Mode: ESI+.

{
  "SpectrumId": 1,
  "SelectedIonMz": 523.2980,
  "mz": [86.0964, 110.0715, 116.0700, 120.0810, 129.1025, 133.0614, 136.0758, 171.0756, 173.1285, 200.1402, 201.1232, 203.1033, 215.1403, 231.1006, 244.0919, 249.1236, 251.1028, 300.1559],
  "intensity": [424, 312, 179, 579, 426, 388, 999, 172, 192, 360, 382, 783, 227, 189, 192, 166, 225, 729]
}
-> Fragments with one fitting formula: 129.1025 C6H13N2O+, 120.0810 C8H10N+, 116.0700 C5H10NO2+, 110.0715 C5H8N3+, 86.0964 C5H12N+. Commonly read as 120.0810 (phenylalanine immonium), 110.0715 (histidine immonium), 86.0964 (leucine or isoleucine immonium), though other structures fit. Formula candidates: C22H43N4O10+ 0.11. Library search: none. RT 202 s.

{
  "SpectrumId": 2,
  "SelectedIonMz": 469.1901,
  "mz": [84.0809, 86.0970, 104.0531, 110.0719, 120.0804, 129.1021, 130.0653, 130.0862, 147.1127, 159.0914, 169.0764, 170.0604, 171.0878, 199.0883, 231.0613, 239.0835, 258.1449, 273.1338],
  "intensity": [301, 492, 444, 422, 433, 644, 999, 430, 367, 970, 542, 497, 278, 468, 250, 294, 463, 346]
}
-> Fragments with one fitting formula: 171.0878 C6H11N4O2+, 159.0914 C10H11N2+, 147.1127 C6H15N2O2+, 130.0653 C9H8N+, 120.0804 C8H10N+, 86.0970 C5H12N+, 84.0809 C5H10N+. Commonly read as 159.0914 (tryptophan immonium), 130.0653 (indole methylene), 120.0804 (phenylalanine immonium), though other structures fit. Formula: undetermined. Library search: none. RT 203 s.

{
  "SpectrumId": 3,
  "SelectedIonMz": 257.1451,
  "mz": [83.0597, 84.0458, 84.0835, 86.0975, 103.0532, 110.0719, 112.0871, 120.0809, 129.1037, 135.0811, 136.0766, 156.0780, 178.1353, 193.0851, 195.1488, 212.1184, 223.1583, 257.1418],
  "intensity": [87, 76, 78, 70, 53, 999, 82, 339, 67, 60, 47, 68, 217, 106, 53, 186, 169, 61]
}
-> Neutral losses: H2S to 223.1583. Fragments with one fitting formula: 120.0809 C8H10N+, 112.0871 C5H10N3+, 86.0975 C5H12N+. Commonly read as 120.0809 (phenylalanine immonium), though other structures fit. Formula: undetermined. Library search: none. RT 206 s.

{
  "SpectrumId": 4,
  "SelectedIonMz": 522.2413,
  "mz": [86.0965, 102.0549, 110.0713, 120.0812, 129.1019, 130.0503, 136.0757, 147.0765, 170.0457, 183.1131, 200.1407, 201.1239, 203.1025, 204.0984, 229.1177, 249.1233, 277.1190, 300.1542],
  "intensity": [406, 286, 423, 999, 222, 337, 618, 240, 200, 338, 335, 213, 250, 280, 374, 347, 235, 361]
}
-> Fragments with one fitting formula: 147.0765 C5H11N2O3+, 130.0503 C5H8NO3+, 120.0812 C8H10N+, 110.0713 C5H8N3+, 102.0549 C4H8NO2+, 86.0965 C5H12N+. Commonly read as 120.0812 (phenylalanine immonium), 110.0713 (histidine immonium), 86.0965 (leucine or isoleucine immonium), though other structures fit. Formula: undetermined. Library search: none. RT 207 s.

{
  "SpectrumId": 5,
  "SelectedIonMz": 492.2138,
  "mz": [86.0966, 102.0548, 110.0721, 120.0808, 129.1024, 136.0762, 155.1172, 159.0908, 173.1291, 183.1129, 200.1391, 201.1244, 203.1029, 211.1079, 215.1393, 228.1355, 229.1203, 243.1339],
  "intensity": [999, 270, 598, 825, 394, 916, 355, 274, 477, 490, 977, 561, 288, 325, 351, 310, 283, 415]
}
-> Fragments with one fitting formula: 136.0762 C8H10NO+, 120.0808 C8H10N+, 102.0548 C4H8NO2+, 86.0966 C5H12N+. Commonly read as 136.0762 (tyrosine immonium), 120.0808 (phenylalanine immonium), 86.0966 (leucine or isoleucine immonium), though other structures fit. Formula candidates: C27H30N3O6+ 0.25. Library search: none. RT 209 s.

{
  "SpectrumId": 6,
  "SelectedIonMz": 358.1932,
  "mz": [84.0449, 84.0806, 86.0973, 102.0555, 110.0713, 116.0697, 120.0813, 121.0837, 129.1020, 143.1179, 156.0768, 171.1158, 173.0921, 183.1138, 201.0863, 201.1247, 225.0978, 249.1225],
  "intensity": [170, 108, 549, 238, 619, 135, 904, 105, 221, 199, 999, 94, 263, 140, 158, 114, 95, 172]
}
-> Fragments with one fitting formula: 173.0921 C7H13N2O3+, 156.0768 C6H10N3O2+, 120.0813 C8H10N+, 110.0713 C5H8N3+, 102.0555 C4H8NO2+, 86.0973 C5H12N+, 84.0806 C5H10N+, 84.0449 C4H6NO+. Commonly read as 120.0813 (phenylalanine immonium), 110.0713 (histidine immonium), 86.0973 (leucine or isoleucine immonium), though other structures fit. Formula: undetermined. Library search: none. RT 210 s.

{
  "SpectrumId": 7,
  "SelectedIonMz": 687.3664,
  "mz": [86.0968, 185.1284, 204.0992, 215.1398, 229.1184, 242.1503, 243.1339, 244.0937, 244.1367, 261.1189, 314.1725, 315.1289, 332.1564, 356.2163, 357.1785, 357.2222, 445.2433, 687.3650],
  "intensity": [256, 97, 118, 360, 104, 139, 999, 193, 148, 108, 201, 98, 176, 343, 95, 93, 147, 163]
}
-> Fragments with one fitting formula: 86.0968 C5H12N+. Commonly read as 86.0968 (leucine or isoleucine immonium), though other structures fit. Formula: undetermined. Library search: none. RT 213 s.

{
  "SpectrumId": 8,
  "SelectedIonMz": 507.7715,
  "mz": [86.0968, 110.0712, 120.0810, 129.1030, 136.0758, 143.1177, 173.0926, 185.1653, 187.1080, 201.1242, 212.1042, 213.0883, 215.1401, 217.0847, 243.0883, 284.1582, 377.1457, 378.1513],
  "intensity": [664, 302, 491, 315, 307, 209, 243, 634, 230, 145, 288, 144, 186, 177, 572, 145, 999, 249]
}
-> Fragments with one fitting formula: 173.0926 C7H13N2O3+, 129.1030 C6H13N2O+, 120.0810 C8H10N+, 110.0712 C5H8N3+, 86.0968 C5H12N+. Commonly read as 120.0810 (phenylalanine immonium), 110.0712 (histidine immonium), 86.0968 (leucine or isoleucine immonium), though other structures fit. Formula: undetermined. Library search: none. RT 215 s.

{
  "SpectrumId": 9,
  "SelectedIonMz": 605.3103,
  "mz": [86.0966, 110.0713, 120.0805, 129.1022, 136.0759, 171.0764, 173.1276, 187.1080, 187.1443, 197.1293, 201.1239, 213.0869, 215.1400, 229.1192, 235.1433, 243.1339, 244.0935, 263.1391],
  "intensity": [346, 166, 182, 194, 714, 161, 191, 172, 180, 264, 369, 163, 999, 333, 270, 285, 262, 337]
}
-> Fragments with one fitting formula: 171.0764 C7H11N2O3+, 120.0805 C8H10N+, 110.0713 C5H8N3+, 86.0966 C5H12N+. Commonly read as 120.0805 (phenylalanine immonium), 110.0713 (histidine immonium), 86.0966 (leucine or isoleucine immonium), though other structures fit. Formula: undetermined. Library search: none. RT 215 s.

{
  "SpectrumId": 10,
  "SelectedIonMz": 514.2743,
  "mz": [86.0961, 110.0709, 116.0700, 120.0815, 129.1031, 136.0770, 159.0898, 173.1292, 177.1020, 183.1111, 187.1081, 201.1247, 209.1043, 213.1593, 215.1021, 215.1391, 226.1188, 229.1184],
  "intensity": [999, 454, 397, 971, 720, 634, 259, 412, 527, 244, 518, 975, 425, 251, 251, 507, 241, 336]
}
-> Fragments with one fitting formula: 129.1031 C6H13N2O+, 120.0815 C8H10N+, 116.0700 C5H10NO2+, 110.0709 C5H8N3+, 86.0961 C5H12N+. Commonly read as 120.0815 (phenylalanine immonium), 110.0709 (histidine immonium), 86.0961 (leucine or isoleucine immonium), though other structures fit. Formula: undetermined. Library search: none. RT 217 s.

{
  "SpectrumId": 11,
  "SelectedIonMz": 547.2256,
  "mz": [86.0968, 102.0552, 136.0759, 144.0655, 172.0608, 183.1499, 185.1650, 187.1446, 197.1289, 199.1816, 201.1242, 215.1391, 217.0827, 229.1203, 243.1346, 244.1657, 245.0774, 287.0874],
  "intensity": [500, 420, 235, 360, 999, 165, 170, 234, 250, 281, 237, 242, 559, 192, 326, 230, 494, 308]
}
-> Fragments with one fitting formula: 144.0655 C6H10NO3+, 102.0552 C4H8NO2+, 86.0968 C5H12N+. Commonly read as 86.0968 (leucine or isoleucine immonium), though other structures fit. Formula candidates: C22H35N4O12+ 0.10. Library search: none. RT 218 s.

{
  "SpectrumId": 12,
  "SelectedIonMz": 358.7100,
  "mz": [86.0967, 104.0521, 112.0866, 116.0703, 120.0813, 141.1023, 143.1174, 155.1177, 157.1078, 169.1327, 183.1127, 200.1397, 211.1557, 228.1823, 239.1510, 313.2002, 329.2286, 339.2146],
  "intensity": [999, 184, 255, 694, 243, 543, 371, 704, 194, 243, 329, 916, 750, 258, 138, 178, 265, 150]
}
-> Fragments with one fitting formula: 120.0813 C8H10N+, 116.0703 C5H10NO2+, 112.0866 C5H10N3+, 86.0967 C5H12N+. Commonly read as 120.0813 (phenylalanine immonium), 86.0967 (leucine or isoleucine immonium), though other structures fit. Formula: undetermined. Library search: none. RT 218 s.

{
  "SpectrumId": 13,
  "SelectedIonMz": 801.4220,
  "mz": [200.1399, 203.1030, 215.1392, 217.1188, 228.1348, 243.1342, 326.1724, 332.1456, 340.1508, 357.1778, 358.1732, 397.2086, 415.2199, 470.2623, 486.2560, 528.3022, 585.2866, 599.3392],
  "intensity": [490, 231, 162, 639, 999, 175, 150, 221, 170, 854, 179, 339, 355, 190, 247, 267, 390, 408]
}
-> Formula: undetermined. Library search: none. RT 221 s.

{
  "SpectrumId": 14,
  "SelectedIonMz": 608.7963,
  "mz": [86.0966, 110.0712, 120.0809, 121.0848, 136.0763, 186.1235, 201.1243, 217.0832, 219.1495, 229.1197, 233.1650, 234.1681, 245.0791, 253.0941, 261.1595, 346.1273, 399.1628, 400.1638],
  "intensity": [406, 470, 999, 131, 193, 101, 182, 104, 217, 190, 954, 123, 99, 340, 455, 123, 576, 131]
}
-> Fragments with one fitting formula: 136.0763 C8H10NO+, 120.0809 C8H10N+, 110.0712 C5H8N3+, 86.0966 C5H12N+. Commonly read as 136.0763 (tyrosine immonium), 120.0809 (phenylalanine immonium), 110.0712 (histidine immonium), though other structures fit. Formula: undetermined. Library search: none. RT 223 s.

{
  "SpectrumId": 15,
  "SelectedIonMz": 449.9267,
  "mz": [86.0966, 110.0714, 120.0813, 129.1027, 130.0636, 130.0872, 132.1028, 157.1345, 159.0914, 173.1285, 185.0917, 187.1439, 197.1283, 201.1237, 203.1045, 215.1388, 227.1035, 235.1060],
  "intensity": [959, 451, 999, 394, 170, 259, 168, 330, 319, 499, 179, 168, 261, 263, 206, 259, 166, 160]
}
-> Fragments with one fitting formula: 159.0914 C10H11N2+, 157.1345 C8H17N2O+, 132.1028 C6H14NO2+, 130.0872 C6H12NO2+, 129.1027 C6H13N2O+, 120.0813 C8H10N+, 110.0714 C5H8N3+, 86.0966 C5H12N+. Commonly read as 159.0914 (tryptophan immonium), 120.0813 (phenylalanine immonium), 110.0714 (histidine immonium), though other structures fit. Formula: undetermined. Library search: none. RT 224 s.

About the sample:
Source: Kyphosus
Acquired on: maXis
Gut section: midgut 3
Material: gut digesta
Extract: 50% MeOH/H2O
Method: polar C18, ESI positive, DDA, maXis HD
Project: Fishgut Samples from Kona June 2019
